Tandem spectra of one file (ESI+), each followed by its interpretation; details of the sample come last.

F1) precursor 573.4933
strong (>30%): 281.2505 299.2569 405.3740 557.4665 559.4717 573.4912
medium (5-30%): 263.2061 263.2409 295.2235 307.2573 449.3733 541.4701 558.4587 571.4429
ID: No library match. Formula: undetermined. Losses from the precursor: CH4O to 541.4701. tR 6.1 min.

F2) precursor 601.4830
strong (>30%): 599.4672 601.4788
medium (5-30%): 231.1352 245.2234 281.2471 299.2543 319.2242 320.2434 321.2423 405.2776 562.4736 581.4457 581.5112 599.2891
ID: Best ion formula, uncertain: C38H65O5+. tR 6.2 min.

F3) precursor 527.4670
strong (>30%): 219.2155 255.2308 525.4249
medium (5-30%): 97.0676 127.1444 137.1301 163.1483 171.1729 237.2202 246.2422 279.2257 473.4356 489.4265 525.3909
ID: Best ion formula, uncertain: C32H63O5+. tR 6.2 min.

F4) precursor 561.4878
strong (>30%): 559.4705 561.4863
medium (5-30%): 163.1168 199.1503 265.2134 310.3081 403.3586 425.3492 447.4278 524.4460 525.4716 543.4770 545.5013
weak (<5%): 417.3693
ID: Best ion formula, uncertain: C36H65O4+. tR 6.0 min.

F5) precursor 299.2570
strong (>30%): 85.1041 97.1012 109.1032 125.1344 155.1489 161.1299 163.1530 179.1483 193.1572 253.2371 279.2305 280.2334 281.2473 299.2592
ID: Best ion formula, uncertain: C18H35O3+. Possibly formed in the source. tR 5.9 min.

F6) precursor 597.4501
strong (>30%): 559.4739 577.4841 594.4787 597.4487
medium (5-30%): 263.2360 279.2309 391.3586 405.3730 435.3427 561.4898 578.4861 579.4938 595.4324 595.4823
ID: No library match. Formula: undetermined. tR 5.9 min.

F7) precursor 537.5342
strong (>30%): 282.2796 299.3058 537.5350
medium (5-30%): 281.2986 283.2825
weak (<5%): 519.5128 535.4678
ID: [M+H]+ of C34H68N2O2; a weak lead is N-[2-(hexadecanoylamino)ethyl]hexadecanamide, CCCCCCCCCCCCCCCC(=O)NCCNC(=O)CCCCCCCCCCCCCCC or something close to it. Likely class: Fatty Acyls. This scan alone may not settle the call. tR 6.1 min.
Chance of each structure for C34H68N2O2 [M+H]+: N-[2-(hexadecanoylamino)ethyl]hexadecanamide, CCCCCCCCCCCCCCCC(=O)NCCNC(=O)CCCCCCCCCCCCCCC (0.63) | not listed (0.37)
Assigned peaks: m/z 282.2796 C18H36NO+ | m/z 299.3058 C18H39N2O+ | m/z 537.5350 C34H69N2O2+ (precursor)

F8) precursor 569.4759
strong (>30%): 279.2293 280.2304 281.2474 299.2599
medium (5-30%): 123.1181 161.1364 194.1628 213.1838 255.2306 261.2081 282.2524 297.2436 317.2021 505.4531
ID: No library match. Formula: undetermined. Fragments with one fitting formula: 123.1181 C9H15+. tR 6.2 min.

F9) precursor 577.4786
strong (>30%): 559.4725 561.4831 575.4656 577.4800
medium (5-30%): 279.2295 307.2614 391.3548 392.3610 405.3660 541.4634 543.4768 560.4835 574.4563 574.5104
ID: Best ion formula, uncertain: C36H65O5+. This scan alone may not settle the call. tR 6.1 min.
Assigned peaks: m/z 279.2295 C18H31O2+ | m/z 307.2614 C20H35O2+ | m/z 391.3548 C26H47O2+ | m/z 541.4634 C36H61O3+ | m/z 559.4725 C36H63O4+ | m/z 577.4800 C36H65O5+ (precursor)

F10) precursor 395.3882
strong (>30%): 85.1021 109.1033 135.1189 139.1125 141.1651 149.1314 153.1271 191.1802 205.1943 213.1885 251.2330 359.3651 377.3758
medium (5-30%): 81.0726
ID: Best ion formula, uncertain: C26H51O2+. tR 6.0 min.
Assigned peaks: m/z 85.1021 C6H13+ | m/z 139.1125 C9H15O+ | m/z 141.1651 C10H21+ | m/z 149.1314 C11H17+ | m/z 153.1271 C10H17O+ | m/z 191.1802 C14H23+ | m/z 205.1943 C15H25+ | m/z 359.3651 C26H47+ | m/z 377.3758 C26H49O+

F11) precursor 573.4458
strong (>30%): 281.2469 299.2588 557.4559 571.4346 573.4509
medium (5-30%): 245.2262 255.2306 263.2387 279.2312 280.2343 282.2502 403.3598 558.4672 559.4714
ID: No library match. Formula: undetermined. tR 5.9 min.

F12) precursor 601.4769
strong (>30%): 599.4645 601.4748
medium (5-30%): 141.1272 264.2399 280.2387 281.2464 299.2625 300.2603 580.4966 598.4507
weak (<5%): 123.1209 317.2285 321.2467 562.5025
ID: Best ion formula, uncertain: C38H65O5+. This scan alone may not settle the call. tR 6.1 min.

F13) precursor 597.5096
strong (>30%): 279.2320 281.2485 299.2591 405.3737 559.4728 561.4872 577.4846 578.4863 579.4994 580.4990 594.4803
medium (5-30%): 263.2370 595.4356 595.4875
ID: Best ion formula, uncertain: C36H69O6+. This scan alone may not settle the call. tR 5.9 min.
Assigned peaks: m/z 263.2370 C18H31O+ | m/z 279.2320 C18H31O2+ | m/z 281.2485 C18H33O2+ | m/z 299.2591 C18H35O3+ | m/z 405.3737 C27H49O2+ | m/z 561.4872 C36H65O4+ | m/z 579.4994 C36H67O5+

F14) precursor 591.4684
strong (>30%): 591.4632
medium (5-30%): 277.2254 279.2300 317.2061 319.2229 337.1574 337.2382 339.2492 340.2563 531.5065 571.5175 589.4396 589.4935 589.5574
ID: Best ion formula, uncertain: C36H63O6+. This scan alone may not settle the call. tR 6.2 min.

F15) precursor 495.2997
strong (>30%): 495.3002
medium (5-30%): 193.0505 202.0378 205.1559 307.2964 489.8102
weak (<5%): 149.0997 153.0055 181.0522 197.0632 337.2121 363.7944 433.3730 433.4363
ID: Best ion formula, uncertain: C29H45NaO3P+. This ion alone may not settle the call. tR 5.9 min.

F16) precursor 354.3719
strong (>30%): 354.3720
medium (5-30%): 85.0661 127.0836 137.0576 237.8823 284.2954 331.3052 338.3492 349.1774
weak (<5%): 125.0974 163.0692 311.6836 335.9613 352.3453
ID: Best ion formula, uncertain: C23H48NO+. This scan alone may not settle the call. tR 6.2 min.

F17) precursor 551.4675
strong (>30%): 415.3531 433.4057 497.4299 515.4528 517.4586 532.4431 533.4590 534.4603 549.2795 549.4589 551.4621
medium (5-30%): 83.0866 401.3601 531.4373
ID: Best ion formula, uncertain: C34H63O5+. This scan alone may not settle the call. tR 5.9 min.
Assigned peaks: m/z 83.0866 C6H11+ | m/z 401.3601 C24H49O4+ | m/z 433.4057 C29H53O2+ | m/z 497.4299 C34H57O2+ | m/z 533.4590 C34H61O4+ | m/z 551.4621 C34H63O5+ (precursor)

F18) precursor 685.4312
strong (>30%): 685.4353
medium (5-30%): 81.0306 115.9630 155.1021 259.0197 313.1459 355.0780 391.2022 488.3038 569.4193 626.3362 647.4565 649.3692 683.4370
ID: Best ion formula, uncertain: C42H63NaO4P+. This ion alone may not settle the call. tR 6.2 min.

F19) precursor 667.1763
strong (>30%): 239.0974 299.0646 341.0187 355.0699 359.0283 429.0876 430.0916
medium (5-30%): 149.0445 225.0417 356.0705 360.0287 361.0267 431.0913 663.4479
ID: Reads as siloxane background ion. tR 6.1 min.

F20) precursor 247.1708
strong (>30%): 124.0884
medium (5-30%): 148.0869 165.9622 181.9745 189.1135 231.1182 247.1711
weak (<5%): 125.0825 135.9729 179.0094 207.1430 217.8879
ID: Possibly a dimer of the ion at 124.0884. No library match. Formula candidates: C16H23O2+, score 0.47. tR 6.2 min.

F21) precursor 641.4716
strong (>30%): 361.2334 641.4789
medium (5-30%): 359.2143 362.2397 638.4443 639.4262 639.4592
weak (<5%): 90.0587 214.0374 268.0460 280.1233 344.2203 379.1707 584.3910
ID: Best ion formula, uncertain: C40H65O6+. This scan alone may not settle the call. tR 6.0 min.

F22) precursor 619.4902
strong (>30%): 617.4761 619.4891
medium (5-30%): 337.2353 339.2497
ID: Best ion formula, uncertain: C36H68NaO6+. This ion alone may not settle the call. tR 5.9 min.

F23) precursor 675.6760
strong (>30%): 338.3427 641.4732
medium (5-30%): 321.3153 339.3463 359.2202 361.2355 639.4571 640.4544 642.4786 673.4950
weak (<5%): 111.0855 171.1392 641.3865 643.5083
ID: The ion is C44H87N2O2+. Some main peaks are unassigned, so the spectrum may be mixed. tR 6.0 min.

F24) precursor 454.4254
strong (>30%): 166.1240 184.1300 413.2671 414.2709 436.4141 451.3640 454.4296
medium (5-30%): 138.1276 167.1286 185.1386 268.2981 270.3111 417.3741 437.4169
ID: Best ion formula, uncertain: C28H56NO3+. tR 5.9 min.

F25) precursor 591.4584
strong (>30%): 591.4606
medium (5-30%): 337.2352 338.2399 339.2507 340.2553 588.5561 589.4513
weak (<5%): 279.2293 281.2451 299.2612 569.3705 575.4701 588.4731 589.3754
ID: Best ion formula, uncertain: C36H63O6+. This scan alone may not settle the call. tR 6.2 min.

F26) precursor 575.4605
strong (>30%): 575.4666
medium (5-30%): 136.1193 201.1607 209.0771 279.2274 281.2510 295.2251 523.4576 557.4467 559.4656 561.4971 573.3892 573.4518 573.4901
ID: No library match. Formula: undetermined. Losses from the precursor: H2O to 557.4467. tR 6.3 min.

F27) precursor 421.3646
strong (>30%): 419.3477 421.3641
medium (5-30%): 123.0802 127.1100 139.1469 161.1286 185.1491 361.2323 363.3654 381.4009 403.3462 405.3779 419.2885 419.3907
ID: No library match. Formula: undetermined. Fragments with one fitting formula: 139.1469 C10H19+. tR 5.9 min.

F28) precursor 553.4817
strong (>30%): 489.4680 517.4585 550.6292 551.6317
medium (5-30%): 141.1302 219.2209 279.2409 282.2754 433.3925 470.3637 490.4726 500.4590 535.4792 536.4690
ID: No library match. Formula: undetermined. Losses from the precursor: 2 H2O to 517.4585, CH2O2 + H2O to 489.4680. tR 6.3 min.

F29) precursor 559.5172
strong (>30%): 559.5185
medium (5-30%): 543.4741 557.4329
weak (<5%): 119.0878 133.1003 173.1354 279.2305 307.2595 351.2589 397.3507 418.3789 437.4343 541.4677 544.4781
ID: The ion is C34H68N2NaO2+. This ion alone may not settle the call. tR 6.1 min.

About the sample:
Species: Homo sapiens
Acquired on: maXis
Preparation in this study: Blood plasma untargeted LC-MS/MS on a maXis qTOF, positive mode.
Material: blood plasma
Treatment: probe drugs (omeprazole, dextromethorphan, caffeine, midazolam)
Clinical group: before antibiotics
Time: 060 min after dosing
Method: LC-MS/MS positive mode maXis
Title: INN - Drug Metabolism Blood
